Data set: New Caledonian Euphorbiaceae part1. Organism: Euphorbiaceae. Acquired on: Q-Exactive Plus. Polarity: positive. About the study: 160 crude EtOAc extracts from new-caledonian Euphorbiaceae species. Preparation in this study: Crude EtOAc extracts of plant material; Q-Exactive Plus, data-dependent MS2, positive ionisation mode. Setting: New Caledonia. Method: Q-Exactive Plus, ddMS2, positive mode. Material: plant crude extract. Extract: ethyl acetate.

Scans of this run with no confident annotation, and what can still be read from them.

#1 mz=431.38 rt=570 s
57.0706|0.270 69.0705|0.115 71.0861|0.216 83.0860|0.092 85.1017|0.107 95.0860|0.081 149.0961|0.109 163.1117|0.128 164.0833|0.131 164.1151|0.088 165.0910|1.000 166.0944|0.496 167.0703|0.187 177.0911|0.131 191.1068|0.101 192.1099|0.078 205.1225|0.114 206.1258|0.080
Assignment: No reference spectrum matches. No confident formula. Fragments with one fitting formula: 149.0961 C10H13O+, 95.0860 C7H11+, 85.1017 C6H13+, 83.0860 C6H11+, 71.0861 C5H11+, 69.0705 C5H9+, 57.0706 C4H9+.

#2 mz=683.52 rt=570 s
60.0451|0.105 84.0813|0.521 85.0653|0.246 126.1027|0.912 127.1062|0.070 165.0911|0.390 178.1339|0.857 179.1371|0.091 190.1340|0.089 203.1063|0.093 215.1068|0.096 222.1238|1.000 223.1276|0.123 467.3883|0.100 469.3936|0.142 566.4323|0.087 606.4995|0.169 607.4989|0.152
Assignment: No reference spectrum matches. No confident formula. Fragments with one fitting formula: 85.0653 C5H9O+, 84.0813 C5H10N+, 60.0451 C2H6NO+.

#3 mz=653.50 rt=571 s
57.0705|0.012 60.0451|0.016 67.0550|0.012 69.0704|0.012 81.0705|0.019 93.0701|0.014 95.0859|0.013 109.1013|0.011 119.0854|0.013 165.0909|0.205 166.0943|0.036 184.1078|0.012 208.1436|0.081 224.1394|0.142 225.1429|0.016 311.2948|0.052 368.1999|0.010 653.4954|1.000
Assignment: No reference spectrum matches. No confident formula. Fragments with one fitting formula: 119.0854 C9H11+, 109.1013 C8H13+, 95.0859 C7H11+, 93.0701 C7H9+, 81.0705 C6H9+, 69.0704 C5H9+, 67.0550 C5H7+, 60.0451 C2H6NO+, 57.0705 C4H9+.

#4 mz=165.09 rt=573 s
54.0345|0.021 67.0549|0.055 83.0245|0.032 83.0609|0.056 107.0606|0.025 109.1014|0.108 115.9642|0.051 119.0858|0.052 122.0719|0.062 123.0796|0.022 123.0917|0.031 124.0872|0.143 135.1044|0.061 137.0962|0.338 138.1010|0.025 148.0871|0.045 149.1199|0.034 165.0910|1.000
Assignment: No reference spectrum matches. No confident formula. Fragments with one fitting formula: 148.0871 C8H10N3+, 137.0962 C9H13O+, 124.0872 C6H10N3+, 123.0917 C7H11N2+, 119.0858 C9H11+, 109.1014 C8H13+, 107.0606 C6H7N2+, 67.0549 C5H7+.

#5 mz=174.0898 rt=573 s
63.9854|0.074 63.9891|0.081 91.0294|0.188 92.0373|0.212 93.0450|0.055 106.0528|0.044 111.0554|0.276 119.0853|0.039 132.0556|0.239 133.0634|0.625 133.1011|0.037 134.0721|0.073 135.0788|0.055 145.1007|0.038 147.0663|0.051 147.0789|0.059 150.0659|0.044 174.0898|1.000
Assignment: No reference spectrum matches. No confident formula. Fragments with one fitting formula: 132.0556 C7H6N3+, 119.0853 C9H11+.

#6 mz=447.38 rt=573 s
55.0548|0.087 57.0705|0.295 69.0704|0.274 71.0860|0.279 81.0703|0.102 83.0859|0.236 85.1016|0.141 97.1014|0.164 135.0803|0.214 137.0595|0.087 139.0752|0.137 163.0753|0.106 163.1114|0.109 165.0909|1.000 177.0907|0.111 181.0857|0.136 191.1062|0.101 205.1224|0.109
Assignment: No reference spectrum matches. No confident formula. Fragments with one fitting formula: 97.1014 C7H13+, 85.1016 C6H13+, 83.0859 C6H11+, 81.0703 C6H9+, 71.0860 C5H11+, 69.0704 C5H9+, 57.0705 C4H9+, 55.0548 C4H7+.

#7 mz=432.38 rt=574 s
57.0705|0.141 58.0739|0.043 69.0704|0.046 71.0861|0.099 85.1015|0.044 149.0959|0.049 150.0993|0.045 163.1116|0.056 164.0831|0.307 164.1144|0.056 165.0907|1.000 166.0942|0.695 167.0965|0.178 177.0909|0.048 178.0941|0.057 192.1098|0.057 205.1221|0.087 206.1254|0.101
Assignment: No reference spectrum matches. No confident formula. Fragments with one fitting formula: 71.0861 C5H11+, 57.0705 C4H9+.

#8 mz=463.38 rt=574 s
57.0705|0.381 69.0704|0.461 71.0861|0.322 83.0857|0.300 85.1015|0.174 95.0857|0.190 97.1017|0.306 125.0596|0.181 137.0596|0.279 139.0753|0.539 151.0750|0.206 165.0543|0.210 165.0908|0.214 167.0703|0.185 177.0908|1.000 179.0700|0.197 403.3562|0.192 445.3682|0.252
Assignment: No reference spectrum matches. No confident formula. Fragments with one fitting formula: 125.0596 C7H9O2+, 97.1017 C7H13+, 95.0857 C7H11+, 85.1015 C6H13+, 83.0857 C6H11+, 71.0861 C5H11+, 69.0704 C5H9+, 57.0705 C4H9+.

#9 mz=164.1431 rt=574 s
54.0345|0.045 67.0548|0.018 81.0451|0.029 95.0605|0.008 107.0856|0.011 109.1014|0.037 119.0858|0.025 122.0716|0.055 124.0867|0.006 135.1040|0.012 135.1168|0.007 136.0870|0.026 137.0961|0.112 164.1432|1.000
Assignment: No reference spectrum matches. No confident formula. Fragments with one fitting formula: 135.1168 C10H15+, 119.0858 C9H11+, 109.1014 C8H13+, 107.0856 C8H11+, 67.0548 C5H7+, 54.0345 C3H4N+.

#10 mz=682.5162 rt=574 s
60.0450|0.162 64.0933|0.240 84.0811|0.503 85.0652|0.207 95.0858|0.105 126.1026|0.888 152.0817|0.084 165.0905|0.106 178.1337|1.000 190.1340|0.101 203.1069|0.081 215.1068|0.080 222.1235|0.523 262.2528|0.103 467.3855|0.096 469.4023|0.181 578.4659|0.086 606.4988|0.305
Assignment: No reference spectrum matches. No confident formula. Fragments with one fitting formula: 152.0817 C7H10N3O+, 95.0858 C7H11+, 85.0652 C5H9O+, 84.0811 C5H10N+, 60.0450 C2H6NO+.

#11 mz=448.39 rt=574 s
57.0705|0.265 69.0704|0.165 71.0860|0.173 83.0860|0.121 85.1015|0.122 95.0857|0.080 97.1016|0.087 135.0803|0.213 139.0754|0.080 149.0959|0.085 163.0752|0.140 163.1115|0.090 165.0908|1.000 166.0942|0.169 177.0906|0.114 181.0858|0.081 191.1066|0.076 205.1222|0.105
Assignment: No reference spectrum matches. No confident formula. Fragments with one fitting formula: 97.1016 C7H13+, 95.0857 C7H11+, 85.1015 C6H13+, 83.0860 C6H11+, 71.0860 C5H11+, 69.0704 C5H9+, 57.0705 C4H9+.

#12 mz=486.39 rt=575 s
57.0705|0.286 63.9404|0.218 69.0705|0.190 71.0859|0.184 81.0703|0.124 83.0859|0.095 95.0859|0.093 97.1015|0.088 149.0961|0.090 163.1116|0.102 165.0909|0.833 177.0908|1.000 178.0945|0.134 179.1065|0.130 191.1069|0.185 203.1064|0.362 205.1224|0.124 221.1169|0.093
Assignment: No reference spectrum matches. No confident formula. Fragments with one fitting formula: 149.0961 C10H13O+, 97.1015 C7H13+, 95.0859 C7H11+, 83.0859 C6H11+, 81.0703 C6H9+, 71.0859 C5H11+, 69.0705 C5H9+, 57.0705 C4H9+.

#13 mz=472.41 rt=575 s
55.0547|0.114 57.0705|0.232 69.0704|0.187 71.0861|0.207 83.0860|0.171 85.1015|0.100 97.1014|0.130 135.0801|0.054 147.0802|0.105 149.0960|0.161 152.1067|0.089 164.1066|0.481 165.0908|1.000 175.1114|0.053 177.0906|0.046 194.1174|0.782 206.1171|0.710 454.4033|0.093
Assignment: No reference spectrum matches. No confident formula. Fragments with one fitting formula: 97.1014 C7H13+, 85.1015 C6H13+, 83.0860 C6H11+, 71.0861 C5H11+, 69.0704 C5H9+, 57.0705 C4H9+, 55.0547 C4H7+.

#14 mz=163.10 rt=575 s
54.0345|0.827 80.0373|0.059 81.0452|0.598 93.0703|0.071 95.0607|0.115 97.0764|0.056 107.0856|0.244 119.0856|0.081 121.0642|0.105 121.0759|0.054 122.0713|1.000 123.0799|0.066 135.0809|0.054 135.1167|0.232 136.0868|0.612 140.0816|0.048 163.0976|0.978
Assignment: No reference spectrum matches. No confident formula. Fragments with one fitting formula: 135.0809 C9H11O+, 119.0856 C9H11+, 107.0856 C8H11+, 95.0607 C5H7N2+, 93.0703 C7H9+, 81.0452 C4H5N2+, 54.0345 C3H4N+.

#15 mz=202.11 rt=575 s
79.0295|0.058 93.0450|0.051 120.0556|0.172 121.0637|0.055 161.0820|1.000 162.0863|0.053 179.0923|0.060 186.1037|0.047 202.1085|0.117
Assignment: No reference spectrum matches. No confident formula. Fragments with one fitting formula: 120.0556 C6H6N3+, 93.0450 C5H5N2+, 79.0295 C4H3N2+.

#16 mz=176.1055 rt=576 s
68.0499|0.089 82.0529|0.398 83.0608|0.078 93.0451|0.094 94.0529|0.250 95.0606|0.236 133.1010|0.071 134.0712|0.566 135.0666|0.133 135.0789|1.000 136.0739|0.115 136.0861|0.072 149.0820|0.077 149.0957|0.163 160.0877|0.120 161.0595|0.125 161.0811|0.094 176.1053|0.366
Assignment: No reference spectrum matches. No confident formula. Fragments with one fitting formula: 161.0811 C7H13O4+, 135.0666 C6H7N4+, 134.0712 C7H8N3+, 133.1010 C10H13+, 68.0499 C4H6N+.

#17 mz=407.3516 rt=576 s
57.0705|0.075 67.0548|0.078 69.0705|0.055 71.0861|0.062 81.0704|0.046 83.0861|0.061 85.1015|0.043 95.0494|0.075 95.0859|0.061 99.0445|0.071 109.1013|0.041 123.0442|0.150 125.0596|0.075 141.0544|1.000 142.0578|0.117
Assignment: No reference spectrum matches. No confident formula. Fragments with one fitting formula: 123.0442 C7H7O2+, 99.0445 C5H7O2+, 95.0859 C7H11+, 95.0494 C6H7O+, 83.0861 C6H11+, 71.0861 C5H11+, 69.0705 C5H9+, 67.0548 C5H7+, 57.0705 C4H9+.

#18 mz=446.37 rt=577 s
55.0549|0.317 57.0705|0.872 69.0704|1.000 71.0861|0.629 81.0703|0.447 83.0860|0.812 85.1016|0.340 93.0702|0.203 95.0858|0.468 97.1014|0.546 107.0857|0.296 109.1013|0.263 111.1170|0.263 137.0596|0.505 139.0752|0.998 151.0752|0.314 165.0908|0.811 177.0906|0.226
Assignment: Best ion formula, uncertain: C29H49O3+. What was isolated is the M+1 isotope of that ion. Confidence 0.68.

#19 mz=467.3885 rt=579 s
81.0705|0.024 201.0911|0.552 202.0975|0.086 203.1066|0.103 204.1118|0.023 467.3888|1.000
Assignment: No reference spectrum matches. No confident formula.

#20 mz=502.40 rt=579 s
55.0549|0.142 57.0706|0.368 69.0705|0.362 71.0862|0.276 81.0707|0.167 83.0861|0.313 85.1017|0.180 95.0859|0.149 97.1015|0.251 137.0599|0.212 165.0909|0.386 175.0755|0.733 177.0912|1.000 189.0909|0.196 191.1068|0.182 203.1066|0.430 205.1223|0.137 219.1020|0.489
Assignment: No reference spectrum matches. No confident formula. Fragments with one fitting formula: 97.1015 C7H13+, 95.0859 C7H11+, 85.1017 C6H13+, 83.0861 C6H11+, 71.0862 C5H11+, 69.0705 C5H9+, 57.0706 C4H9+, 55.0549 C4H7+.

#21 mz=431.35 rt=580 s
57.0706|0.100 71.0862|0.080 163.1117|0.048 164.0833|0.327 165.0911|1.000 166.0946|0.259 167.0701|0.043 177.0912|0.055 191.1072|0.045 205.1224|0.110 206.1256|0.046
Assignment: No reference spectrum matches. No confident formula. Fragments with one fitting formula: 71.0862 C5H11+, 57.0706 C4H9+.

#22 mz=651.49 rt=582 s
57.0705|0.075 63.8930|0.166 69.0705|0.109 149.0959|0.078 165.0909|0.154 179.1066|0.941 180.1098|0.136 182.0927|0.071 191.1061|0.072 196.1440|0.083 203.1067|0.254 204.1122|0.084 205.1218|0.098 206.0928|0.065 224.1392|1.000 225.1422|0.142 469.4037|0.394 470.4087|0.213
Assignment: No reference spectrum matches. No confident formula. Fragments with one fitting formula: 69.0705 C5H9+, 57.0705 C4H9+.

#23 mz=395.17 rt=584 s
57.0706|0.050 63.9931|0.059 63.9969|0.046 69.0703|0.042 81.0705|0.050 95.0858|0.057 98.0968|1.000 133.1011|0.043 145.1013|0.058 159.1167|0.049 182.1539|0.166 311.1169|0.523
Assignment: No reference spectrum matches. No confident formula. Fragments with one fitting formula: 145.1013 C11H13+, 98.0968 C6H12N+, 95.0858 C7H11+, 81.0705 C6H9+.

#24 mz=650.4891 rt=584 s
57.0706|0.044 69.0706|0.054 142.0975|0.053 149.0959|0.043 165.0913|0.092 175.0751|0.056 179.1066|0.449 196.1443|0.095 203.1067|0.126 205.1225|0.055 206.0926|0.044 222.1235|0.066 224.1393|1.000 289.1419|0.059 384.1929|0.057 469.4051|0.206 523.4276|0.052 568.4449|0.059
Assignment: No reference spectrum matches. No confident formula. Fragments with one fitting formula: 142.0975 C6H12N3O+, 69.0706 C5H9+.

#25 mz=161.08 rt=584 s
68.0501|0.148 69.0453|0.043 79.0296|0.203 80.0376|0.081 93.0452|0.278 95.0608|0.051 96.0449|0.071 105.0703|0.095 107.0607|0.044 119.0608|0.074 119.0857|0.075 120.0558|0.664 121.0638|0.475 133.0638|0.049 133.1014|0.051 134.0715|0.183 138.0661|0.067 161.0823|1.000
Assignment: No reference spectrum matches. No confident formula. Fragments with one fitting formula: 107.0607 C6H7N2+, 96.0449 C5H6NO+, 95.0608 C5H7N2+, 93.0452 C5H5N2+, 79.0296 C4H3N2+, 69.0453 C3H5N2+, 68.0501 C4H6N+.
